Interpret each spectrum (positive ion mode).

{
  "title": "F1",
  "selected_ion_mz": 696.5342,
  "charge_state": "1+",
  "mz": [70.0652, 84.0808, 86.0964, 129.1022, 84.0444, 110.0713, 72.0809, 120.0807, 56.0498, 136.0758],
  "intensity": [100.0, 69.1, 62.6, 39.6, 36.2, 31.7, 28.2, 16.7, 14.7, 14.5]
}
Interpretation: Small ions: 136.0758 C8H10NO+, 129.1022 C6H13N2O+, 120.0807 C8H10N+, 110.0713 C5H8N3+, 86.0964 C5H12N+, 84.0808 C5H10N+, 84.0444 C4H6NO+, 72.0809 C4H10N+, 70.0652 C4H8N+, 56.0498 C3H6N+. No confident formula. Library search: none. RT = 6.1 min

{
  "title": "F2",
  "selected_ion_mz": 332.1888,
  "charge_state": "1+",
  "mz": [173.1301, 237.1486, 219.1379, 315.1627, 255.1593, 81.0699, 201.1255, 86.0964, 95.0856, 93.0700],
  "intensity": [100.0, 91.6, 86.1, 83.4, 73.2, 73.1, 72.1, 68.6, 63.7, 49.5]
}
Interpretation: The ion is C16H30NO4S+. RT = 2.5 min.
Peak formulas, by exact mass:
- m/z 81.0699 C6H9+
- m/z 93.0700 C7H9+
- m/z 95.0856 C7H11+
- m/z 219.1379 C14H19O2+
- m/z 237.1486 C14H21O3+ (loss of C2H9NOS)
- m/z 255.1593 C14H23O4+ (loss of C2H7NS)
- m/z 315.1627 C16H27O4S+ (loss of NH3)

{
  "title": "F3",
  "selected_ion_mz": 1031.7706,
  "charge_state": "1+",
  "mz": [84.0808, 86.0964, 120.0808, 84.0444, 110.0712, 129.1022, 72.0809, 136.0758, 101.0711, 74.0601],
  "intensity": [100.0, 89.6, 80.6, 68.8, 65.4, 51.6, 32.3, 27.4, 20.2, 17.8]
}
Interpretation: Small ions: 136.0758 C8H10NO+, 129.1022 C6H13N2O+, 120.0808 C8H10N+, 110.0712 C5H8N3+, 101.0711 C4H9N2O+, 86.0964 C5H12N+, 84.0808 C5H10N+, 84.0444 C4H6NO+, 74.0601 C3H8NO+, 72.0809 C4H10N+. No confident formula. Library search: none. RT = 6.0 min

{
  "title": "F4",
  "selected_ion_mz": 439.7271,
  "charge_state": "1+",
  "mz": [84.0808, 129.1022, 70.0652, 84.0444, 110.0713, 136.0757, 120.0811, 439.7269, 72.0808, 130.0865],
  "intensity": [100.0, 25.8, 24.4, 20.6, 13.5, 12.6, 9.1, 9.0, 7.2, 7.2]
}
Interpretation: Small ions: 136.0757 C8H10NO+, 130.0865 C6H12NO2+, 129.1022 C6H13N2O+, 120.0811 C8H10N+, 110.0713 C5H8N3+, 84.0808 C5H10N+, 84.0444 C4H6NO+, 72.0808 C4H10N+, 70.0652 C4H8N+. No confident formula. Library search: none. RT = 0.5 min

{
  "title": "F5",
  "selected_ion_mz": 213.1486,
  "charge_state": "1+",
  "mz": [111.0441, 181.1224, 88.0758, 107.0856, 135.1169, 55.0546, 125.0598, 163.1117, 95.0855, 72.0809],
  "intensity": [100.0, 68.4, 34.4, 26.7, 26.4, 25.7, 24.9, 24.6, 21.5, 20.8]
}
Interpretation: Precursor loses CH4O to 181.1224. Small ions: 135.1169 C10H15+, 125.0598 C7H9O2+, 111.0441 C6H7O2+, 107.0856 C8H11+, 95.0855 C7H11+, 55.0546 C4H7+. No confident formula. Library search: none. RT = 3.0 min

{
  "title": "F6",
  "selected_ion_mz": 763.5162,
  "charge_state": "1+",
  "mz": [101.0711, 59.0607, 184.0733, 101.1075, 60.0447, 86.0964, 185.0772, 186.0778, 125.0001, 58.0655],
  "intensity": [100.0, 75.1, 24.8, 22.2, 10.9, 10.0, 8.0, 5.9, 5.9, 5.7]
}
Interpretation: Small ions: 101.1075 C5H13N2+, 101.0711 C4H9N2O+, 86.0964 C5H12N+, 60.0447 C2H6NO+, 59.0607 C2H7N2+, 58.0655 C3H8N+. No confident formula. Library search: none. RT = 4.9 min

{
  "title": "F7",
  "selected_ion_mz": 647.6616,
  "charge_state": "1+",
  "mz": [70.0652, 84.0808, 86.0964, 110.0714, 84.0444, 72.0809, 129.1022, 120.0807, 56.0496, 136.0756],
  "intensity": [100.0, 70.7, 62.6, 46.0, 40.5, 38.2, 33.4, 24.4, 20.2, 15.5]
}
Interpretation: Small ions: 136.0756 C8H10NO+, 129.1022 C6H13N2O+, 120.0807 C8H10N+, 110.0714 C5H8N3+, 86.0964 C5H12N+, 84.0808 C5H10N+, 84.0444 C4H6NO+, 72.0809 C4H10N+, 70.0652 C4H8N+, 56.0496 C3H6N+. No confident formula. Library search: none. RT = 6.1 min

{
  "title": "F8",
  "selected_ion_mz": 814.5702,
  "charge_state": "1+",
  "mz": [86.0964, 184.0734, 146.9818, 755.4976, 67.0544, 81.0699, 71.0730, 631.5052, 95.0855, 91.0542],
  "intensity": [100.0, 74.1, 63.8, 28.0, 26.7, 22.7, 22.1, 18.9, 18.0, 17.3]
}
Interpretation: Likely the lipid PC O-38:6 (C46H82NO7P, [M+Na]+). This ion alone may not settle the call. RT = 3.4 min.
Peak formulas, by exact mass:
- m/z 67.0544 C5H7+
- m/z 81.0699 C6H9+
- m/z 86.0964 C5H12N+
- m/z 91.0542 C7H7+
- m/z 95.0855 C7H11+
- m/z 146.9818 C2H5NaO4P+
- m/z 755.4976 C43H73NaO7P+ (loss of C3H9N)

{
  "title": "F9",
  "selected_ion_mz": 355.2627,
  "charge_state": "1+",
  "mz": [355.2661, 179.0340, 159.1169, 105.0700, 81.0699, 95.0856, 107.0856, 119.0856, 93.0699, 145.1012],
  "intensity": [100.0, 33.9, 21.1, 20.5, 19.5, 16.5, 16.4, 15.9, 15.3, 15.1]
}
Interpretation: Small ions: 159.1169 C12H15+, 145.1012 C11H13+, 119.0856 C9H11+, 107.0856 C8H11+, 105.0700 C8H9+, 95.0856 C7H11+, 93.0699 C7H9+, 81.0699 C6H9+. No confident formula. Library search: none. RT = 2.7 min

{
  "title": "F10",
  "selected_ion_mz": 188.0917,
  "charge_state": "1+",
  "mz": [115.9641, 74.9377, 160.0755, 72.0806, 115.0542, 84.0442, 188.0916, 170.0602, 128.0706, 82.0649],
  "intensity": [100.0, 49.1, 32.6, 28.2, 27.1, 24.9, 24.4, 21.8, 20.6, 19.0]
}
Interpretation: The ion is C8H14NO4+. A better scan would help confirm this. Much of the strong signal is not assigned to this ion. RT = 0.2 min

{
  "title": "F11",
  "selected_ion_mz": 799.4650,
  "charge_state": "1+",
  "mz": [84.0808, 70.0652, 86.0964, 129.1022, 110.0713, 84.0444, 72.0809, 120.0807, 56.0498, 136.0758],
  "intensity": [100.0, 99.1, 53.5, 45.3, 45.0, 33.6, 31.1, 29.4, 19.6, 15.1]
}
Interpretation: Small ions: 136.0758 C8H10NO+, 129.1022 C6H13N2O+, 120.0807 C8H10N+, 110.0713 C5H8N3+, 86.0964 C5H12N+, 84.0808 C5H10N+, 84.0444 C4H6NO+, 72.0809 C4H10N+, 70.0652 C4H8N+, 56.0498 C3H6N+. No confident formula. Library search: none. RT = 6.2 min

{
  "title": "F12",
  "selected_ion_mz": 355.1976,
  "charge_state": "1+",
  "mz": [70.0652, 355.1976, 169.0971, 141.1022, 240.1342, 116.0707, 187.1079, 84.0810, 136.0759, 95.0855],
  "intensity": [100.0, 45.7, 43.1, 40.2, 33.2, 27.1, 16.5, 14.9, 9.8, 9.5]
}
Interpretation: Likely CC(N)C(=O)N1CCCC1C(=O)NC(C)C(=O)N1CCCC1C(=O)O or a close isomer (C16H26N4O5, [M+H]+). RT = 1.6 min.
Peak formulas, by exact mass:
- m/z 70.0652 C4H8N+
- m/z 84.0810 C5H10N+
- m/z 95.0855 C7H11+
- m/z 116.0707 C5H10NO2+
- m/z 136.0759 C8H10NO+
- m/z 141.1022 C7H13N2O+
- m/z 169.0971 C8H13N2O2+
- m/z 187.1079 C8H15N2O3+
- m/z 240.1342 C11H18N3O3+
- m/z 355.1976 C16H27N4O5+ (precursor)
Candidates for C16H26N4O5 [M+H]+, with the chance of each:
- CC(N)C(=O)N1CCCC1C(=O)NC(C)C(=O)N1CCCC1C(=O)O: 0.76
- something else: 0.24

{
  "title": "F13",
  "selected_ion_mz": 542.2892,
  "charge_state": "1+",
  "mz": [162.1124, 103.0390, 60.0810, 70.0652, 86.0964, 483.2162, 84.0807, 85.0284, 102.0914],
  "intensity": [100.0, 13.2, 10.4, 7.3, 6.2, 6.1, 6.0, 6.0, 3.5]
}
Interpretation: Small ions: 162.1124 C7H16NO3+, 103.0390 C4H7O3+, 86.0964 C5H12N+, 85.0284 C4H5O2+, 84.0807 C5H10N+, 70.0652 C4H8N+, 60.0810 C3H10N+. Tentative formulas, best first: C26H44N3O7S+ 0.45. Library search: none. RT = 2.7 min

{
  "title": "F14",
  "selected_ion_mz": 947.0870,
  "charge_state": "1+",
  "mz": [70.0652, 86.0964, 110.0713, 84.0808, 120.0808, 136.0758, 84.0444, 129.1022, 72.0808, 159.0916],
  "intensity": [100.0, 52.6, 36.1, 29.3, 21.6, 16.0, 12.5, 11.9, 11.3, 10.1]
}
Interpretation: Small ions: 159.0916 C10H11N2+, 136.0758 C8H10NO+, 129.1022 C6H13N2O+, 120.0808 C8H10N+, 110.0713 C5H8N3+, 86.0964 C5H12N+, 84.0808 C5H10N+, 84.0444 C4H6NO+, 72.0808 C4H10N+, 70.0652 C4H8N+. No confident formula. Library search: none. RT = 2.5 min

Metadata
Species: Mus musculus
Instrument: Q Exactive
Study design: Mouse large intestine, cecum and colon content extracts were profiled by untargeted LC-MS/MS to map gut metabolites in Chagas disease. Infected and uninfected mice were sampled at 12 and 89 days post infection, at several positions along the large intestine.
Sample metadata: material: large intestine tissue; setting: 7.5 cm from anus; method: reverse phase C8, positive ESI, Q Exactive Plus, ddMS2; treatment: Trypanosoma cruzi infection; health: Chagas disease; time: 89 days post infection
Project: Mice GIMap Large-Intestine Positive
